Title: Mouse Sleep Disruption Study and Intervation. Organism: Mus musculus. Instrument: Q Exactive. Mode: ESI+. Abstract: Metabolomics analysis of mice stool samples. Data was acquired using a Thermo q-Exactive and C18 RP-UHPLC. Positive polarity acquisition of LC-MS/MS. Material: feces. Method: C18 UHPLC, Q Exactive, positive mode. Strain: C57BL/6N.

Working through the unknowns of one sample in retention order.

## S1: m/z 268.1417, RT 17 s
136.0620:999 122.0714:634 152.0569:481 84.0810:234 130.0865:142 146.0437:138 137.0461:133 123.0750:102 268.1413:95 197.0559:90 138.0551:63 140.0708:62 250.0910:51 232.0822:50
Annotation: Ion formula probably C11H18N5O3+. This scan alone may not settle the call.
Fragment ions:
84.0810 C5H10N+
122.0714 C6H8N3+
130.0865 C6H12NO2+
136.0620 C5H6N5+
137.0461 C5H5N4O+
138.0551 C7H8NO2+
140.0708 C7H10NO2+
152.0569 C5H6N5O+
268.1413 precursor

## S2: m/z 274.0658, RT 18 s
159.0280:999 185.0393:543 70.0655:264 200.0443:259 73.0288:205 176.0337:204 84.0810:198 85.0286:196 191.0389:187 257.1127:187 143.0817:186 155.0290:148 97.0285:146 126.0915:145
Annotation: Fragments with one fitting formula: 85.0286 C4H5O2+, 73.0288 C3H5O2+, 70.0655 C4H8N+. Possible markers: 70.0655 (proline immonium). No confident formula. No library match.

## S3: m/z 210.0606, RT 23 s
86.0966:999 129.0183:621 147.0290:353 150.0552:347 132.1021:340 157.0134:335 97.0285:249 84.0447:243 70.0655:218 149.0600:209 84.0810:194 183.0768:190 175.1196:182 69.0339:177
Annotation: Ion formula probably C6H12NO7+.
Fragment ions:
69.0339 C4H5O+
70.0655 C4H8N+
84.0447 C4H6NO+
97.0285 C5H5O2+
129.0183 C5H5O4+ (CH7NO3 lost)
147.0290 C5H7O5+ (CH5NO2 lost)
157.0134 C6H5O5+ (2 H2O + NH3 lost)

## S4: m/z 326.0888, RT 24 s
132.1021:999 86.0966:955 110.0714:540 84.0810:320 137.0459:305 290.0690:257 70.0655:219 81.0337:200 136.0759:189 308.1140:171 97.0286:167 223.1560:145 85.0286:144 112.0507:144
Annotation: Mass differences fit 2 H2O to 290.0690. Fragments with one fitting formula: 86.0966 C5H12N+, 85.0286 C4H5O2+, 84.0810 C5H10N+, 70.0655 C4H8N+. Possible markers: 86.0966 (leucine or isoleucine immonium), 84.0810 (lysine or pipecolate immonium), 70.0655 (proline immonium). No confident formula. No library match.

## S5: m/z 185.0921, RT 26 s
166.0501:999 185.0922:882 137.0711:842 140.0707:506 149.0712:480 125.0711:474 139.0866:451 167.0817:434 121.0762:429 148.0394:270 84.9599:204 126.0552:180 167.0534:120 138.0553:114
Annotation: Ion formula C8H13N2O3+; adduct and structure open.
Fragment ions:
121.0762 C7H9N2+ (CH2O2 + H2O lost)
125.0711 C6H9N2O+ (C2H4O2 lost)
126.0552 C6H8NO2+ (C2H5NO lost)
137.0711 C7H9N2O+ (CH4O2 lost)
138.0553 C7H8NO2+ (CH5NO lost)
139.0866 C7H11N2O+ (CH2O2 lost)
140.0707 C7H10NO2+ (CH3NO lost)
149.0712 C8H9N2O+ (2 H2O lost)
167.0817 C8H11N2O2+ (H2O lost)
185.0922 precursor

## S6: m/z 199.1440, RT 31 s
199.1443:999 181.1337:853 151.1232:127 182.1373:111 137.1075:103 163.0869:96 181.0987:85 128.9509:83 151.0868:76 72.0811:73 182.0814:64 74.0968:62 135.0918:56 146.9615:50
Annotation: Likely formula C10H18N2O2 ([M+H]+, ion C10H19N2O2+).
Fragment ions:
72.0811 C4H10N+
74.0968 C4H12N+
135.0918 C8H11N2+ (C2H8O2 lost)
137.1075 C8H13N2+ (C2H6O2 lost)
151.0868 C8H11N2O+ (C2H8O lost)
151.1232 C9H15N2+ (CH4O2 lost)
181.1337 C10H17N2O+ (H2O lost)
199.1443 precursor

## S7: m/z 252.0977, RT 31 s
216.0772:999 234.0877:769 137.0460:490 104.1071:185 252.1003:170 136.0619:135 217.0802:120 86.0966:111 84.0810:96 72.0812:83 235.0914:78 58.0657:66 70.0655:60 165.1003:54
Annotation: Ion formula probably C11H14N3O4+.
Fragment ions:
58.0657 C3H8N+
70.0655 C4H8N+
72.0812 C4H10N+
84.0810 C5H10N+
216.0772 C11H10N3O2+ (2 H2O lost)
234.0877 C11H12N3O3+ (H2O lost)
252.1003 precursor

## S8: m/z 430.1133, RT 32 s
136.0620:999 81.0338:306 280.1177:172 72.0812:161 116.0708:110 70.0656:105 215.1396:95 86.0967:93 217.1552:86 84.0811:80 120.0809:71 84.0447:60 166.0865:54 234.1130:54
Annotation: Ion formula probably C15H21N5O8P+.
Fragment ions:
70.0656 C4H8N+
72.0812 C4H10N+
81.0338 C5H5O+
84.0447 C4H6NO+
84.0811 C5H10N+
86.0967 C5H12N+
116.0708 C5H10NO2+
120.0809 C8H10N+
136.0620 C5H6N5+

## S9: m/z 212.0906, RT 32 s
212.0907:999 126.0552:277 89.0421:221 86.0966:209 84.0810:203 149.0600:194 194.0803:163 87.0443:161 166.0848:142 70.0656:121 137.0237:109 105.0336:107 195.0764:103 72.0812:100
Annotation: Ion formula C10H14NO4+; adduct and structure open. This scan alone may not settle the call.
Fragment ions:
70.0656 C4H8N+
72.0812 C4H10N+
84.0810 C5H10N+
87.0443 C4H7O2+
105.0336 C7H5O+
126.0552 C6H8NO2+ (C4H6O2 lost)
137.0237 C7H5O3+ (C3H9NO lost)
149.0600 C9H9O2+ (CH5NO2 lost)
194.0803 C10H12NO3+ (H2O lost)
212.0907 precursor

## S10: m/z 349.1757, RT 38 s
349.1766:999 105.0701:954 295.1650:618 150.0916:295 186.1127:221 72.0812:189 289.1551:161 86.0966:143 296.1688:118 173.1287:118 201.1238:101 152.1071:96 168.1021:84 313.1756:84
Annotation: Mass differences fit C2H4O2 to 289.1551. Fragments with one fitting formula: 105.0701 C8H9+, 86.0966 C5H12N+, 72.0812 C4H10N+. Formula candidates: C18H25N2O5+, score 0.28. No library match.

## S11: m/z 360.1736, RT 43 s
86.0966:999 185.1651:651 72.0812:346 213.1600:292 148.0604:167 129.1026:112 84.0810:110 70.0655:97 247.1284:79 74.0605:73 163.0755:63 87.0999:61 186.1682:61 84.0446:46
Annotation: Ion formula probably C15H26N3O7+.
Fragment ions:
70.0655 C4H8N+
72.0812 C4H10N+
74.0605 C3H8NO+
84.0446 C4H6NO+
84.0810 C5H10N+
86.0966 C5H12N+
129.1026 C6H13N2O+
148.0604 C5H10NO4+
163.0755 C10H11O2+
185.1651 C10H21N2O+
213.1600 C11H21N2O2+
247.1284 C10H19N2O5+

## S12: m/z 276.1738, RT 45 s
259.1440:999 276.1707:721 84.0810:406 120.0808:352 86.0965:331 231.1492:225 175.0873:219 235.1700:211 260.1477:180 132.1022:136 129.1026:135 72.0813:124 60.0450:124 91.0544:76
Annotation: Ion formula probably C15H22N3O2+.
Fragment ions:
60.0450 C2H6NO+
72.0813 C4H10N+
84.0810 C5H10N+
86.0965 C5H12N+
91.0544 C7H7+
120.0808 C8H10N+
129.1026 C6H13N2O+
132.1022 C6H14NO2+
175.0873 C10H11N2O+
231.1492 C14H19N2O+ (CH3NO lost)
259.1440 C15H19N2O2+ (NH3 lost)
276.1707 precursor

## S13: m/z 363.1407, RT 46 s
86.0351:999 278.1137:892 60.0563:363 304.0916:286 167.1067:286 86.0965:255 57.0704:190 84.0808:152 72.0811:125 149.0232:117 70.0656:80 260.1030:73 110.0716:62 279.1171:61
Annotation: Fragments with one fitting formula: 86.0965 C5H12N+, 84.0808 C5H10N+, 72.0811 C4H10N+, 70.0656 C4H8N+, 57.0704 C4H9+. Possible markers: 86.0965 (leucine or isoleucine immonium), 84.0808 (lysine or pipecolate immonium). No confident formula. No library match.

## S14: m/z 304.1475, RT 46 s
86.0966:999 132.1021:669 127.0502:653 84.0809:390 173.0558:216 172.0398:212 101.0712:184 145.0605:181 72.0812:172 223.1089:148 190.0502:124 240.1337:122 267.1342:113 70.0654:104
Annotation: Fragments with one fitting formula: 101.0712 C4H9N2O+, 86.0966 C5H12N+, 84.0809 C5H10N+, 72.0812 C4H10N+, 70.0654 C4H8N+. Possible markers: 86.0966 (leucine or isoleucine immonium), 84.0809 (lysine or pipecolate immonium). No confident formula. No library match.

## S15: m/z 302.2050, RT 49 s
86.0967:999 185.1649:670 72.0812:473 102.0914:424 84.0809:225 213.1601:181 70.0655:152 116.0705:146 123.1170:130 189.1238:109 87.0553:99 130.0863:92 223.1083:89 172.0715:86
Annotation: Fragments with one fitting formula: 87.0553 C3H7N2O+, 86.0967 C5H12N+, 84.0809 C5H10N+, 72.0812 C4H10N+, 70.0655 C4H8N+. Possible markers: 86.0967 (leucine or isoleucine immonium), 84.0809 (lysine or pipecolate immonium), 70.0655 (proline immonium). No confident formula. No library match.

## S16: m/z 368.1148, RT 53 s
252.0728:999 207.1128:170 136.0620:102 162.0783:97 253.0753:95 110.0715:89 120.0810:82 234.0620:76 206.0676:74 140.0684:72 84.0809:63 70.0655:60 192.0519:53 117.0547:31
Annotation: Fragments with one fitting formula: 120.0810 C8H10N+, 84.0809 C5H10N+, 70.0655 C4H8N+. No confident formula. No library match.

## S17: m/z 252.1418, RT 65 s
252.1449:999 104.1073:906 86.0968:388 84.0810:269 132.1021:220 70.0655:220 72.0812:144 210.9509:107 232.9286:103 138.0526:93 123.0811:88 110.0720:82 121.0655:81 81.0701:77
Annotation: Fragments with one fitting formula: 123.0811 C8H11O+, 121.0655 C8H9O+, 86.0968 C5H12N+, 84.0810 C5H10N+, 81.0701 C6H9+, 72.0812 C4H10N+, 70.0655 C4H8N+. Possible markers: 86.0968 (leucine or isoleucine immonium), 84.0810 (lysine or pipecolate immonium), 70.0655 (proline immonium). Formula candidates: C14H22NOS+, score 0.27. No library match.

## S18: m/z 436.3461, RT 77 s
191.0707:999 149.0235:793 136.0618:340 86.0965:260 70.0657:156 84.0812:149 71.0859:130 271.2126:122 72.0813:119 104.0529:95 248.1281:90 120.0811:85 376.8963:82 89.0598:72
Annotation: Fragments with one fitting formula: 120.0811 C8H10N+, 89.0598 C4H9O2+, 86.0965 C5H12N+, 84.0812 C5H10N+, 72.0813 C4H10N+, 71.0859 C5H11+, 70.0657 C4H8N+. Possible markers: 86.0965 (leucine or isoleucine immonium), 70.0657 (proline immonium). No confident formula. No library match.

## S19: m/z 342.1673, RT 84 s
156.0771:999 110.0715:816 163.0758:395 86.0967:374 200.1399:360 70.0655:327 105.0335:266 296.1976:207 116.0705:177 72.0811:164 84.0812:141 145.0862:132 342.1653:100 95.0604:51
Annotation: Ion formula probably C15H24N3O6+. Another ion of the same compound would help confirm this.
Fragment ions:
70.0655 C4H8N+
72.0811 C4H10N+
84.0812 C5H10N+
86.0967 C5H12N+
95.0604 C5H7N2+
105.0335 C7H5O+
110.0715 C5H8N3+
116.0705 C5H10NO2+
145.0862 C7H13O3+
156.0771 C6H10N3O2+
163.0758 C10H11O2+
200.1399 C9H18N3O2+
342.1653 precursor

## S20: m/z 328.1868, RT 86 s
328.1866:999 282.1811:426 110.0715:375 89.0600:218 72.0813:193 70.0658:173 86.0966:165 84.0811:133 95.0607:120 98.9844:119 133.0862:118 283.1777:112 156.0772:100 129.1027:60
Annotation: Likely formula C15H25N3O5 ([M+H]+, ion C15H26N3O5+).
Fragment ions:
70.0658 C4H8N+
72.0813 C4H10N+
84.0811 C5H10N+
86.0966 C5H12N+
89.0600 C4H9O2+
95.0607 C5H7N2+
110.0715 C5H8N3+
129.1027 C6H13N2O+
133.0862 C6H13O3+
156.0772 C6H10N3O2+
282.1811 C14H24N3O3+ (CH2O2 lost)
328.1866 precursor

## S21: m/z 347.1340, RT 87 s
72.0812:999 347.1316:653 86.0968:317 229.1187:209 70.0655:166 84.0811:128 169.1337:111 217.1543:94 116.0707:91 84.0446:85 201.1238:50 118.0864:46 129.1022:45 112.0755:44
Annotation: Fragments with one fitting formula: 116.0707 C5H10NO2+, 86.0968 C5H12N+, 84.0811 C5H10N+, 84.0446 C4H6NO+, 72.0812 C4H10N+, 70.0655 C4H8N+. Possible markers: 86.0968 (leucine or isoleucine immonium), 70.0655 (proline immonium). No confident formula. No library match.

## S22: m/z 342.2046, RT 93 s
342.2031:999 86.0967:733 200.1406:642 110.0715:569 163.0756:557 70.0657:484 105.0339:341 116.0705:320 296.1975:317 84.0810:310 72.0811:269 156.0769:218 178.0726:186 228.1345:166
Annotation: Ion formula probably C16H28N3O5+.
Fragment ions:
70.0657 C4H8N+
72.0811 C4H10N+
84.0810 C5H10N+
86.0967 C5H12N+
105.0339 C7H5O+
110.0715 C5H8N3+
116.0705 C5H10NO2+
156.0769 C6H10N3O2+
163.0756 C10H11O2+
200.1406 C9H18N3O2+
228.1345 C10H18N3O3+
296.1975 C15H26N3O3+ (CH2O2 lost)
342.2031 precursor

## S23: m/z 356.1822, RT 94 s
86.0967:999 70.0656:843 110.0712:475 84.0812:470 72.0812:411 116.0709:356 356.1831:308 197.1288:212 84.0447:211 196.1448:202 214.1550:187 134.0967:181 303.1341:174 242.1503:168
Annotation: Ion formula probably C16H26N3O6+.
Fragment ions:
70.0656 C4H8N+
72.0812 C4H10N+
84.0447 C4H6NO+
84.0812 C5H10N+
86.0967 C5H12N+
110.0712 C5H8N3+
116.0709 C5H10NO2+
134.0967 C9H12N+
196.1448 C10H18N3O+
197.1288 C10H17N2O2+
214.1550 C10H20N3O2+
242.1503 C11H20N3O3+
303.1341 C16H19N2O4+ (2 H2O + NH3 lost)
356.1831 precursor

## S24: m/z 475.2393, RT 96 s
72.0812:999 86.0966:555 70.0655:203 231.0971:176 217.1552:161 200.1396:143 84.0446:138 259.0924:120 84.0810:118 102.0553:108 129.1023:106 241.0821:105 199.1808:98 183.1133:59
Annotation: Likely formula C20H34N4O9 ([M+H]+, ion C20H35N4O9+). This scan alone may not settle the call.
Fragment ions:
70.0655 C4H8N+
72.0812 C4H10N+
84.0446 C4H6NO+
84.0810 C5H10N+
86.0966 C5H12N+
102.0553 C4H8NO2+
129.1023 C6H13N2O+
183.1133 C9H15N2O2+
199.1808 C11H23N2O+
200.1396 C9H18N3O2+
217.1552 C10H21N2O3+
231.0971 C9H15N2O5+
241.0821 C10H13N2O5+
259.0924 C10H15N2O6+
Chance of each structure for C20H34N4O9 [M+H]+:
CC(C)C(NC(=O)C(NC(=O)C(CCC(=O)O)NC(=O)C(N)CCC(=O)O)C(C)C)C(=O)O (in silico), p=0.12
none of these, p=0.88

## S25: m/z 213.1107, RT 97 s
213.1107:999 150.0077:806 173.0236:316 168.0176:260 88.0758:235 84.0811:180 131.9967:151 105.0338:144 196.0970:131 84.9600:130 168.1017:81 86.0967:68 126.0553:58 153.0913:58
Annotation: Fragments with one fitting formula: 88.0758 C4H10NO+, 84.0811 C5H10N+. Possible markers: 84.0811 (lysine or pipecolate immonium). No confident formula. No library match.

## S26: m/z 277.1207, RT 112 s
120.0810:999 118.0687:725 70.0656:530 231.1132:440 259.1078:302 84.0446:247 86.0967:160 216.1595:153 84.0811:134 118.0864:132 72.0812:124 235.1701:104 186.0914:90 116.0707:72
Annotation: Tentatively 3-(5-benzyl-3,6-dioxopiperazin-2-yl)propanoic acid, O=C(O)CCC1NC(=O)C(Cc2ccccc2)NC1=O or a related isomer (C14H16N2O4, [M+H]+). Class: Carboxylic acids and derivatives.
Fragment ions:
70.0656 C4H8N+
72.0812 C4H10N+
84.0446 C4H6NO+
84.0811 C5H10N+
86.0967 C5H12N+
116.0707 C5H10NO2+
118.0864 C5H12NO2+
120.0810 C8H10N+
186.0914 C12H12NO+ (C2H5NO3 lost)
231.1132 C13H15N2O2+ (CH2O2 lost)
259.1078 C14H15N2O3+ (H2O lost)
Chance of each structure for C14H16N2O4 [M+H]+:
3-(5-benzyl-3,6-dioxopiperazin-2-yl)propanoic acid, O=C(O)CCC1NC(=O)C(Cc2ccccc2)NC1=O, p=0.64
none of these, p=0.36

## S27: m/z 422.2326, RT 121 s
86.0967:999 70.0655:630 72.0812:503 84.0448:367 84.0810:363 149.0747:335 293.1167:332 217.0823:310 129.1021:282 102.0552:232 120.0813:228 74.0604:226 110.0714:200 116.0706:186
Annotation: Fragments with one fitting formula: 120.0813 C8H10N+, 116.0706 C5H10NO2+, 102.0552 C4H8NO2+, 86.0967 C5H12N+, 84.0810 C5H10N+, 84.0448 C4H6NO+, 74.0604 C3H8NO+, 72.0812 C4H10N+, 70.0655 C4H8N+. Possible markers: 120.0813 (phenylalanine immonium), 86.0967 (leucine or isoleucine immonium), 84.0810 (lysine or pipecolate immonium). No confident formula. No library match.

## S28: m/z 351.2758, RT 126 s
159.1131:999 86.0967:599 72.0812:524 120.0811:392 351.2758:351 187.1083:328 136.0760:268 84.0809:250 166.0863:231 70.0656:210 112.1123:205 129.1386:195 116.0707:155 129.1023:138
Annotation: Likely formula C19H34N4O2 ([M+H]+, ion C19H35N4O2+). This scan alone may not settle the call.
Fragment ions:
70.0656 C4H8N+
72.0812 C4H10N+
84.0809 C5H10N+
86.0967 C5H12N+
112.1123 C7H14N+
116.0707 C5H10NO2+
120.0811 C8H10N+
129.1023 C6H13N2O+
129.1386 C7H17N2+
136.0760 C8H10NO+
159.1131 C7H15N2O2+
166.0863 C9H12NO2+
351.2758 precursor
Chance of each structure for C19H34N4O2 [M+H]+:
NCCCNCCCCNCCCNC(=O)CCc1ccc(O)cc1, p=0.33
NCCCNCCCCNCCCNC(=O)CCc1ccccc1O, p=0.04
NCCCNCCCCNCCCNC(=O)CCc1cccc(O)c1, p=0.04
none of these, p=0.59

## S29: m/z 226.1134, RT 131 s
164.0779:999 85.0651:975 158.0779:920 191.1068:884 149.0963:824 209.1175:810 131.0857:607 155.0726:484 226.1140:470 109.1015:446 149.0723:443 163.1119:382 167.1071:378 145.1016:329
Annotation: No confident formula. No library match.
